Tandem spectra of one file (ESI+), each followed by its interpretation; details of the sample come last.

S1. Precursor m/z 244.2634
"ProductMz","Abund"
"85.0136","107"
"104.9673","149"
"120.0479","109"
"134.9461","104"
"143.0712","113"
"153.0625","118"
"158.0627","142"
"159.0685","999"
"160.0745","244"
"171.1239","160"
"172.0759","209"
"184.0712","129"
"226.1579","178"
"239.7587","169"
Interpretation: Ion formula probably C15H34NO+. Some main peaks are unassigned, so the spectrum may be mixed. Retention 6.0 min.

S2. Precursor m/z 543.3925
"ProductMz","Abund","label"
"98.0622","117",""
"131.0033","105",""
"136.9162","117",""
"222.9140","127",""
"224.9220","103",""
"228.8686","101",""
"261.1211","103",""
"270.1832","338","C18H24NO+"
"272.1998","999","C18H26NO+"
"273.2047","160",""
"331.9222","112",""
"363.0496","108",""
"371.0398","115",""
"415.2757","103","C28H35N2O+"
Interpretation: Ion formula probably C36H51N2O2+. A better scan would help confirm this. (p = 0.79). Retention 6.4 min.

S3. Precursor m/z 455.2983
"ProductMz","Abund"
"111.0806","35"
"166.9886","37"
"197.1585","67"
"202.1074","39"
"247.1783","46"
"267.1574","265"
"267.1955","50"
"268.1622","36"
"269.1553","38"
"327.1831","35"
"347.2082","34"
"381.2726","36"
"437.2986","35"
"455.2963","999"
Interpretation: Ion formula probably C23H44NaO7+. A better scan would help confirm this. Retention 7.5 min.

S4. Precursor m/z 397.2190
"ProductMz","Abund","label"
"110.0716","999","C5H8N3+"
"120.0809","145","C8H10N+"
"121.0820","85",""
"123.0923","99","C7H11N2+"
"136.0739","182",""
"166.0820","102","C4H12N3O4+"
"178.1327","378","C10H16N3+"
"179.1349","104",""
"188.0664","91","C6H10N3O4+"
"215.1048","112",""
"223.1551","341",""
"233.1487","87",""
"251.1466","182",""
"269.1124","119","C12H17N2O5+"
Interpretation: [M+H]+ of C17H28N6O5; a weak lead is CC(C)CC(NC(=O)C(N)Cc1cnc[nH]1)C(=O)NC(CCC(N)=O)C(=O)O or something close to it. Likely class: Polypeptides. A better scan would help confirm this. (p = 0.51). Retention 0.5 min.
Possible structures for C17H28N6O5 [M+H]+ (probability): 0.08 CC(C)CC(NC(=O)C(N)Cc1cnc[nH]1)C(=O)NC(CCC(N)=O)C(=O)O | 0.03 CCC(C)C(NC(=O)C(N)Cc1cnc[nH]1)C(=O)NC(CCC(N)=O)C(=O)O | 0.89 none of these

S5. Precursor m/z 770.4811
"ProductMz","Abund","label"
"126.0635","89",""
"199.1431","254","C10H19N2O2+"
"211.1473","101","C16H19+"
"217.1349","93",""
"292.1156","103",""
"342.1823","106",""
"344.1807","127",""
"360.2076","141",""
"376.1914","94",""
"395.2628","115",""
"473.2755","999",""
"474.2793","338",""
"525.2804","91",""
"572.3397","115",""
Interpretation: Likely formula C40H63N7O8 ([M+H]+, ion C40H64N7O8+). A better scan would help confirm this. (p = 0.79). Retention 4.6 min.
Possible structures for C40H63N7O8 [M+H]+ (probability): 0.11 CC(C)CC(NC(=O)C(Cc1ccccc1)NC(=O)C1CCCN1C(=O)C1CCCN1C(=O)C(NC(=O)C(NC(=O)C(N)C(C)C)C(C)C)C(C)C)C(=O)O (in silico) | 0.89 none of these

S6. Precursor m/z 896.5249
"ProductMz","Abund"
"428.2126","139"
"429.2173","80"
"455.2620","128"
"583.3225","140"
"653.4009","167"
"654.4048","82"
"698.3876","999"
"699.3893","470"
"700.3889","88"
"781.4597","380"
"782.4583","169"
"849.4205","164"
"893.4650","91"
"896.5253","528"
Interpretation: Ion formula probably C45H70N9O10+. (p = 0.56). Retention 4.2 min.

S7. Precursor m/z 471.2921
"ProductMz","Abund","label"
"84.0806","82","C5H10N+"
"129.1002","150",""
"130.0502","108","C5H8NO3+"
"132.1015","90","C6H14NO2+"
"147.0757","283","C5H11N2O3+"
"148.0755","107","C9H10NO+"
"195.1257","77",""
"211.1467","76","C16H19+"
"215.1379","133","C10H19N2O3+"
"226.1169","88","C10H16N3O3+"
"227.1009","106","C10H15N2O4+"
"244.1298","999",""
"245.1307","115",""
"282.9967","72",""
Interpretation: Likely formula C21H38N6O6 ([M+H]+, ion C21H39N6O6+). A better scan would help confirm this. (p = 0.84). Retention 0.6 min.
Possible structures for C21H38N6O6 [M+H]+ (probability): 0.14 CC(C)C(NC(=O)C(N)CCCCN)C(=O)N1CCCC1C(=O)NC(CCC(N)=O)C(=O)O (in silico) | 0.86 none of these

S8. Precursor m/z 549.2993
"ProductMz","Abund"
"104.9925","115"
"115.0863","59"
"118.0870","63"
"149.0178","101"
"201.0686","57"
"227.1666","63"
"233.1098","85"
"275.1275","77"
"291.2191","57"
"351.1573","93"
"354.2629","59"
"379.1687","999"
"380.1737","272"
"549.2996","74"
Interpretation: Small ions: 118.0870 C5H12NO2+, 115.0863 C5H11N2O+. Candidate ion formulas, none certain: C29H45N2O6S+ 0.11. Retention 7.5 min.

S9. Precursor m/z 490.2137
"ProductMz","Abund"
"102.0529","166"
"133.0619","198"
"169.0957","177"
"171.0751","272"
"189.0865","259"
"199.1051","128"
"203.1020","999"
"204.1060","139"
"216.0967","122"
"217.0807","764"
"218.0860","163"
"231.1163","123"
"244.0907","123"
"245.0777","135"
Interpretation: No confident match or formula. Retention 0.6 min.

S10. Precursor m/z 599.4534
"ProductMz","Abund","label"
"130.9989","81",""
"131.8923","81",""
"154.0480","77",""
"170.1917","93",""
"175.0365","101",""
"200.1114","80",""
"200.9785","98",""
"214.0292","82",""
"298.2132","225","C20H28NO+"
"300.2311","999","C20H30NO+"
"301.2328","179",""
"302.2418","117",""
"434.0951","102",""
"568.2886","84",""
Interpretation: Ion formula probably C40H59N2O2+. A better scan would help confirm this. (p = 0.76). Retention 7.1 min.

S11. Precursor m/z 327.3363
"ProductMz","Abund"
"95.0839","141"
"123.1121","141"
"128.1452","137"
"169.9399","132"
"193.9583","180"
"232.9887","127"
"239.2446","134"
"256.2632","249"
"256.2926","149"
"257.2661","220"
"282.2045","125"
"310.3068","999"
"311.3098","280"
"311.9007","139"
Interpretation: Likely formula C20H42N2O ([M+H]+, ion C20H43N2O+). Some main peaks are unassigned, so the spectrum may be mixed. Retention 6.7 min.

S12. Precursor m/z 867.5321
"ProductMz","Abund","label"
"136.0775","100",""
"196.8790","102",""
"197.1290","216","C10H17N2O2+"
"229.1533","168","C11H21N2O3+"
"244.1267","161",""
"263.1355","154",""
"296.1966","105","C15H26N3O3+"
"360.1885","349",""
"361.1803","111",""
"423.9774","102",""
"473.2740","999",""
"474.2796","367",""
"572.3345","179",""
"867.5291","444","C45H71N8O9+ precursor"
Interpretation: Likely formula C45H70N8O9 ([M+H]+, ion C45H71N8O9+). A better scan would help confirm this. (p = 0.75). Retention 4.6 min.

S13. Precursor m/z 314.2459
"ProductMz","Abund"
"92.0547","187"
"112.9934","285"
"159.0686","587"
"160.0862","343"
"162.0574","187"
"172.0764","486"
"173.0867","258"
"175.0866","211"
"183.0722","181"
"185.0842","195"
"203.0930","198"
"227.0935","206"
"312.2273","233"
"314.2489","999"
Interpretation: Composition C21H32NO+; not identified further. A better scan would help confirm this. Some main peaks are unassigned, so the spectrum may be mixed. Retention 7.5 min.

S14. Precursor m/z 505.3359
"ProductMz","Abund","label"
"81.0684","120","C6H9+"
"83.0855","119","C6H11+"
"95.0863","122","C7H11+"
"97.0648","119","C6H9O+"
"97.1020","117","C7H13+"
"115.0778","122",""
"135.1160","522","C10H15+"
"153.1265","999","C10H17O+"
"154.1335","137",""
"171.1361","298","C10H19O2+"
"172.1387","133",""
"341.2625","261",""
"355.1541","119",""
"459.2416","130",""
Interpretation: [M+H]+ of C26H48O9; a weak lead is Rha-C10-C10, CCCCCCCC(CC(=O)O)OC(=O)CC(CCCCCCC)OC1OC(C)C(O)C(O)C1O or something close to it. (p = 0.58). Retention 6.9 min.
Possible structures for C26H48O9 [M+H]+ (probability): 0.31 Rha-C10-C10, CCCCCCCC(CC(=O)O)OC(=O)CC(CCCCCCC)OC1OC(C)C(O)C(O)C1O | 0.05 CCCCCCCCCCCC(CC(=O)OC(CCC)CC(=O)O)OC1OC(C)C(O)C(O)C1O | 0.03 CCCCCCCCCCCC(CC(=O)O)OC(=O)CC(CCC)OC1OC(C)C(O)C(O)C1O | 0.61 none of these

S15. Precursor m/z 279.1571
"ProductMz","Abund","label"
"91.0521","98",""
"109.0200","145",""
"121.0309","162",""
"122.0333","102",""
"143.8354","90",""
"148.8105","136",""
"149.0235","999","C8H5O3+"
"149.9890","122",""
"150.0228","158",""
"159.0678","98",""
"164.9242","86",""
"172.0795","86",""
"205.1053","169",""
"233.1376","98",""
Interpretation: Likely formula C16H22O4 ([M+H]+, ion C16H23O4+). A better scan would help confirm this. (p = 0.77). Retention 7.4 min.

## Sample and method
Study organism: Homo sapiens
Mass spectrometer: maXis
Preparation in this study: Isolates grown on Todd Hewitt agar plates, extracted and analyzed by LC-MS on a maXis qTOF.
Sample: medium: Todd Hewitt agar; material: clinical isolate from cystic fibrosis patient
Dataset: CF Strains Todd Hewitt Agar
Tags: Cystic fibrosis, bacterial isolates
